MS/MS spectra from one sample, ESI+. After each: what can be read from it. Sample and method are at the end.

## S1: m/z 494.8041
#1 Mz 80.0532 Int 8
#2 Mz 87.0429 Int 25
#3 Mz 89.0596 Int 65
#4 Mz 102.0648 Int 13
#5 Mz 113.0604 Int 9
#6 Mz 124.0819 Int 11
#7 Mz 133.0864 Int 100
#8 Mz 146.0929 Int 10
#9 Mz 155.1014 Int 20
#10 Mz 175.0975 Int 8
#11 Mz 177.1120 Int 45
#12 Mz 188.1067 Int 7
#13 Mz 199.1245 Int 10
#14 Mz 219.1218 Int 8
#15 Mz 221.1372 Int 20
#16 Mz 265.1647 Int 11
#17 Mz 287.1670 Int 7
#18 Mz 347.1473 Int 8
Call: Small ions: 133.0864 C6H13O3+, 113.0604 C6H9O2+, 89.0596 C4H9O2+. Possible markers: 133.0864 (polyethylene glycol unit), 89.0596 (polyethylene glycol unit). Formula: undetermined. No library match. RT 3.5 min.

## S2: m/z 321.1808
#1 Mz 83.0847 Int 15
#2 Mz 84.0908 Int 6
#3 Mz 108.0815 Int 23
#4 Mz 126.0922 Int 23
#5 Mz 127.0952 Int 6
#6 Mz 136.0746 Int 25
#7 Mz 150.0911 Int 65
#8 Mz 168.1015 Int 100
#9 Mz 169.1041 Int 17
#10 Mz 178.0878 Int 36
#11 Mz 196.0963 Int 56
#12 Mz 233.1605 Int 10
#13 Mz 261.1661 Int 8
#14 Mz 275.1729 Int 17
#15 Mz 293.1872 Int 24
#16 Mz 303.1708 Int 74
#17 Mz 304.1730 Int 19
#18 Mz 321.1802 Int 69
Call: Likely formula C17H24N2O4 ([M+H]+, ion C17H25N2O4+). Estimated probability 0.90. RT 3.5 min.
Fragment ions: 83.0847 C6H11+; 108.0815 C7H10N+; 126.0922 C7H12NO+ (loss of C10H13NO3); 150.0911 C9H12NO+ (loss of C8H13NO3); 168.1015 C9H14NO2+ (loss of C8H11NO2); 196.0963 C10H14NO3+ (loss of C7H11NO); 293.1872 C16H25N2O3+ (loss of CO); 303.1708 C17H23N2O3+ (loss of H2O); 321.1802 precursor

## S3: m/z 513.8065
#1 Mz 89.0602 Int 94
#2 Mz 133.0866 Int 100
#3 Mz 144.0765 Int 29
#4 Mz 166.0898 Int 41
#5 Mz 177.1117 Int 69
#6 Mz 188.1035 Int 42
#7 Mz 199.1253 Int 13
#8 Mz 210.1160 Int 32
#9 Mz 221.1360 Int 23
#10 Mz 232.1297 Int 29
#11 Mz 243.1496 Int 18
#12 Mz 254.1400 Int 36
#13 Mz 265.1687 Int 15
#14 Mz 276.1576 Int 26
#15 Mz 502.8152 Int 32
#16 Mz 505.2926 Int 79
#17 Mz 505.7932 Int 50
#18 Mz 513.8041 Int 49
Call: Small ions: 144.0765 C5H10N3O2+, 133.0866 C6H13O3+, 89.0602 C4H9O2+. Possible markers: 133.0866 (polyethylene glycol unit), 89.0602 (polyethylene glycol unit). Formula: undetermined. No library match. RT 3.5 min.

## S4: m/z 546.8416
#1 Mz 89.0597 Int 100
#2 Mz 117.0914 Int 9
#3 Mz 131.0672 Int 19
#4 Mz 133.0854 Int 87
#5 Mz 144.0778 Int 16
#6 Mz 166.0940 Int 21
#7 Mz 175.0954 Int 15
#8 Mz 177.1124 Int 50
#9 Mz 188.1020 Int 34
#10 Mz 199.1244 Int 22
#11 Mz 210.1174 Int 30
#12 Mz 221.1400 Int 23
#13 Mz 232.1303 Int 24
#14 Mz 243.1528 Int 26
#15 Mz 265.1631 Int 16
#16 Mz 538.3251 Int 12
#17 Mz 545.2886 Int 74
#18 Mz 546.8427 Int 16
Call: Small ions: 117.0914 C6H13O2+, 89.0597 C4H9O2+. Possible markers: 89.0597 (polyethylene glycol unit). Formula: undetermined. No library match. RT 3.5 min.

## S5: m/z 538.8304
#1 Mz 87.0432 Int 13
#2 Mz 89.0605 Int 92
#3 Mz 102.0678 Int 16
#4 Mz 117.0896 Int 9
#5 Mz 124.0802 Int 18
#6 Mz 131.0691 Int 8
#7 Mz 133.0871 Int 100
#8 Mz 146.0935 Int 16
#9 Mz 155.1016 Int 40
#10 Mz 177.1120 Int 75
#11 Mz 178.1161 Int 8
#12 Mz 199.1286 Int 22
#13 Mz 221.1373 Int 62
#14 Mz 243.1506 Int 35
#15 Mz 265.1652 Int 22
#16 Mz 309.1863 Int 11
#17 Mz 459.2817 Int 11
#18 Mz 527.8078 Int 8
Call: Small ions: 89.0605 C4H9O2+, 87.0432 C4H7O2+. Possible markers: 89.0605 (polyethylene glycol unit). Formula: undetermined. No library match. RT 3.5 min.

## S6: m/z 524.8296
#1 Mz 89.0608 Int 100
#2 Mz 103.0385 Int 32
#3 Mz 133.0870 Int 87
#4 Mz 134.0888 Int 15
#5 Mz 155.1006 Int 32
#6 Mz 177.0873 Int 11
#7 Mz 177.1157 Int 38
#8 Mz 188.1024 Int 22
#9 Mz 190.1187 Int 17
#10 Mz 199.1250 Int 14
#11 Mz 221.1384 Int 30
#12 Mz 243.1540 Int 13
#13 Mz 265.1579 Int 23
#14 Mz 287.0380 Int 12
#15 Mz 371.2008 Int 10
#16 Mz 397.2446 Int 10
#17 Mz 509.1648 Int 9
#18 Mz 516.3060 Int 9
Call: Small ions: 133.0870 C6H13O3+, 103.0385 C4H7O3+. Possible markers: 133.0870 (polyethylene glycol unit). Formula: undetermined. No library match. RT 3.5 min.

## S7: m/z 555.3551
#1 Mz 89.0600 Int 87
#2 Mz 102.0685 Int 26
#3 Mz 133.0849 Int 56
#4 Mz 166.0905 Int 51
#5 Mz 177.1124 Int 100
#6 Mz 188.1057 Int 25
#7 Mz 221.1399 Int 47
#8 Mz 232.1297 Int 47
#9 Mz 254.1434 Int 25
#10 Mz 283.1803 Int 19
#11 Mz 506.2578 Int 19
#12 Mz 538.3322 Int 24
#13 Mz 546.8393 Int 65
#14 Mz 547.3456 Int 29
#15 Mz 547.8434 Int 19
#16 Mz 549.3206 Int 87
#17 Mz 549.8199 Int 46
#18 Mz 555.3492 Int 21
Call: Ion formula probably C30H51O9+. A better scan would help confirm this. RT 3.5 min.

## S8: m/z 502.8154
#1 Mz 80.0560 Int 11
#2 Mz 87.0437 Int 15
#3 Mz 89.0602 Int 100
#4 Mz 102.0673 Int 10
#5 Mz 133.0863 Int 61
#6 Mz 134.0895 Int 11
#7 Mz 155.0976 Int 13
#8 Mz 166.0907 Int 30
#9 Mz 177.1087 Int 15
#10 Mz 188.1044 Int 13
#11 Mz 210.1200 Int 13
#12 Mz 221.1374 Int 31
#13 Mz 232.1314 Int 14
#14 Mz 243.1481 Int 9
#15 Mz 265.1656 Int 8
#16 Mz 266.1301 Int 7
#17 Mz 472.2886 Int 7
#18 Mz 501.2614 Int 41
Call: Small ions: 133.0863 C6H13O3+, 89.0602 C4H9O2+, 87.0437 C4H7O2+. Possible markers: 133.0863 (polyethylene glycol unit), 89.0602 (polyethylene glycol unit). Formula: undetermined. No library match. RT 3.5 min.

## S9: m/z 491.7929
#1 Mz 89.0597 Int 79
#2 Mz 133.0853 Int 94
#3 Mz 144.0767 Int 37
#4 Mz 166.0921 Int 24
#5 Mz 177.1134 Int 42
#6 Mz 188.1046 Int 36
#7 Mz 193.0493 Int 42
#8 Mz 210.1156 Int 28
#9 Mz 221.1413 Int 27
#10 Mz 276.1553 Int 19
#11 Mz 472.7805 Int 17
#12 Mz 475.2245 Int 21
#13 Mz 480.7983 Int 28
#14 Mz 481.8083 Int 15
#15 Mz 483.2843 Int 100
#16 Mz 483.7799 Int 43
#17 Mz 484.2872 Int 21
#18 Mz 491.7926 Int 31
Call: Small ions: 89.0597 C4H9O2+. Possible markers: 89.0597 (polyethylene glycol unit). Formula: undetermined. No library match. RT 3.4 min.

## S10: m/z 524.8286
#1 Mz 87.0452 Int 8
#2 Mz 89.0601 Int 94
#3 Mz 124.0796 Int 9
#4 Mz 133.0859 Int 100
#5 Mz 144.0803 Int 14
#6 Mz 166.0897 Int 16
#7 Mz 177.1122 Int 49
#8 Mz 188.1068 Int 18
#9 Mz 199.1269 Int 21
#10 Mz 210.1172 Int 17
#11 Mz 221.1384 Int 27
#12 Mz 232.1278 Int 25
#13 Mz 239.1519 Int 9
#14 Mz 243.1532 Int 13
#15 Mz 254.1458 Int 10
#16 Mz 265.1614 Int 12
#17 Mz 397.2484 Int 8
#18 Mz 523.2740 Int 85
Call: Small ions: 144.0803 C10H10N+, 89.0601 C4H9O2+. Possible markers: 89.0601 (polyethylene glycol unit). Formula: undetermined. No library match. RT 3.5 min.

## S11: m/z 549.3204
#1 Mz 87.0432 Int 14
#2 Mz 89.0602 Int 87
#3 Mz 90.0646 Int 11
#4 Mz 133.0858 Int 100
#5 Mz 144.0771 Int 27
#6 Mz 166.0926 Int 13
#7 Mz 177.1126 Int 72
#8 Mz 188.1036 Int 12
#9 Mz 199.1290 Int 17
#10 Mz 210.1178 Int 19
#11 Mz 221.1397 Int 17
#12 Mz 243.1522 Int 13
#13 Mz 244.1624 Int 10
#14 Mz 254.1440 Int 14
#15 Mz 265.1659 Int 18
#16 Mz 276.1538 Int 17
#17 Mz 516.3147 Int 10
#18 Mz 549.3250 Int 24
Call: Small ions: 89.0602 C4H9O2+, 87.0432 C4H7O2+. Possible markers: 89.0602 (polyethylene glycol unit). Formula: undetermined. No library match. RT 3.5 min.

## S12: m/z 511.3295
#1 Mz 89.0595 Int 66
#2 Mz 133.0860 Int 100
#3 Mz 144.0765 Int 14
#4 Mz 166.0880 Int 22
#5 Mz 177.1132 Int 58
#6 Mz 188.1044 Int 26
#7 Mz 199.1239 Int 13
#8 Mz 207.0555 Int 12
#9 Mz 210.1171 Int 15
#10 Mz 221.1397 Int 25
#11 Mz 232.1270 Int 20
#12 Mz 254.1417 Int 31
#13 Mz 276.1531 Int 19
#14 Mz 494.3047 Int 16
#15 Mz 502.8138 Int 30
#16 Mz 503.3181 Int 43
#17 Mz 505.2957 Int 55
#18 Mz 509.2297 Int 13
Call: Ion formula probably C28H47O8+. A better scan would help confirm this. RT 3.5 min.

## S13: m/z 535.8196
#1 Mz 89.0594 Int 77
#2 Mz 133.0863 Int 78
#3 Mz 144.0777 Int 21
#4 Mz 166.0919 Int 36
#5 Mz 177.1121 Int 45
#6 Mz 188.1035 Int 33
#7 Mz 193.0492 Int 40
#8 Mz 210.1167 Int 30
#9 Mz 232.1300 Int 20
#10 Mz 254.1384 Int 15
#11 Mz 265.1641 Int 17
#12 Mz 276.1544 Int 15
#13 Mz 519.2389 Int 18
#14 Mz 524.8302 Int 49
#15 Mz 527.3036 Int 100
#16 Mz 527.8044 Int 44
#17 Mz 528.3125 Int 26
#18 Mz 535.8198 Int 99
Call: Small ions: 133.0863 C6H13O3+, 89.0594 C4H9O2+. Possible markers: 133.0863 (polyethylene glycol unit), 89.0594 (polyethylene glycol unit). Formula: undetermined. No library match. RT 3.5 min.

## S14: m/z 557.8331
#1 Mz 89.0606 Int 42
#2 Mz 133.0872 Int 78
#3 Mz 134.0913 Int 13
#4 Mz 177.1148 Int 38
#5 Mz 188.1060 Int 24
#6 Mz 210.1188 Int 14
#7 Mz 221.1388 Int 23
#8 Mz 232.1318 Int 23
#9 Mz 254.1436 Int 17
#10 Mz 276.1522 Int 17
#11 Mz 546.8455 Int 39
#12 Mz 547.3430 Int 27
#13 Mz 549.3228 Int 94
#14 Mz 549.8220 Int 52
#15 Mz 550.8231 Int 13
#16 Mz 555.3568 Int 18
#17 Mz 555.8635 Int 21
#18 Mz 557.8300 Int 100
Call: Small ions: 89.0606 C4H9O2+. Possible markers: 89.0606 (polyethylene glycol unit). Formula: undetermined. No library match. RT 3.5 min.

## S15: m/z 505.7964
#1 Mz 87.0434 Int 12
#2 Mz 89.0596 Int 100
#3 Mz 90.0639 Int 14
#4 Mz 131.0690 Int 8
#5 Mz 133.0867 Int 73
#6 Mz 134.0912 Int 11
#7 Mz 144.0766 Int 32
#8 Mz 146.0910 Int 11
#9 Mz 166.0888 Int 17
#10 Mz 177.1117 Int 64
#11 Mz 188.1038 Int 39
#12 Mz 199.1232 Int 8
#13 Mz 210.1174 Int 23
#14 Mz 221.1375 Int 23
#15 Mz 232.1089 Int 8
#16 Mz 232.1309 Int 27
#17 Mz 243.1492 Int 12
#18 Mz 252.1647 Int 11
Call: Small ions: 144.0766 C5H10N3O2+, 133.0867 C6H13O3+, 89.0596 C4H9O2+, 87.0434 C4H7O2+. Possible markers: 133.0867 (polyethylene glycol unit), 89.0596 (polyethylene glycol unit). Formula: undetermined. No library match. RT 3.5 min.

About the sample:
Organism: Homo sapiens
Instrument: maXis
Study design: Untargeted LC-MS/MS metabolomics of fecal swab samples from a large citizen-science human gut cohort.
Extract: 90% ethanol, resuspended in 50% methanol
Clinical group: healthy
Material: feces
Study: AmericanGut3K dataset
